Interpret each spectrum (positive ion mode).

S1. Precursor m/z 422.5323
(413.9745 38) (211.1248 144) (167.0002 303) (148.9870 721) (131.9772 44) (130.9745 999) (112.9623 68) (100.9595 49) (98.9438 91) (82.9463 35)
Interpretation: Reads as inorganic or metal-containing ion. Confidence 0.80. Elutes at 0.9 min.

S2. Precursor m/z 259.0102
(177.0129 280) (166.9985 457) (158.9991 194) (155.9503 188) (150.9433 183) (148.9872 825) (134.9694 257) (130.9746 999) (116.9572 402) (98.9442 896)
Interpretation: Reads as inorganic or metal-containing ion. Confidence 0.80. Elutes at 0.3 min.

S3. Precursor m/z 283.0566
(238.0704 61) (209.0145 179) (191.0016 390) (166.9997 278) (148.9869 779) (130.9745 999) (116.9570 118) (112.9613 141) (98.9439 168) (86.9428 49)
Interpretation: Reads as inorganic or metal-containing ion. Confidence 0.80. Elutes at 0.9 min.

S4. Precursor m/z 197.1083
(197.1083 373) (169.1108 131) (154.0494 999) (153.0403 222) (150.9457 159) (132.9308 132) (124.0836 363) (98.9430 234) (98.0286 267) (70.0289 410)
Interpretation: Formula: undetermined. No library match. Elutes at 1.0 min.

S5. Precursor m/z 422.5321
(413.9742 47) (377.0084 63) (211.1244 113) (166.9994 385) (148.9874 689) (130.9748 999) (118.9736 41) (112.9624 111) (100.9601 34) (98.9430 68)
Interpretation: Reads as inorganic or metal-containing ion. Confidence 0.80. Elutes at 0.4 min.

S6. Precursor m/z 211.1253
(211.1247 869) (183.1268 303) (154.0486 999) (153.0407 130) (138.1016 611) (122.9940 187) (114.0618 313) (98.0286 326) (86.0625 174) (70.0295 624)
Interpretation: Formula: undetermined. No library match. Elutes at 0.6 min.

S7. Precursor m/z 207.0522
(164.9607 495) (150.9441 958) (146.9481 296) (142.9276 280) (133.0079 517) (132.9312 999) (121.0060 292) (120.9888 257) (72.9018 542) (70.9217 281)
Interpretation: Formula: undetermined. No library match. Elutes at 0.2 min.

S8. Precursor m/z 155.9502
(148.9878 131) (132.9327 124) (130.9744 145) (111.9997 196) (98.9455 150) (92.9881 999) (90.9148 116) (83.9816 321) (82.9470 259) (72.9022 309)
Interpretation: Reads as inorganic or metal-containing ion. Confidence 0.80. Elutes at 0.3 min.

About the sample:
Mass spectrometer: impact HD
Run type: pooled QC
Title: Human Skin Microbiome Isolates
MassIVE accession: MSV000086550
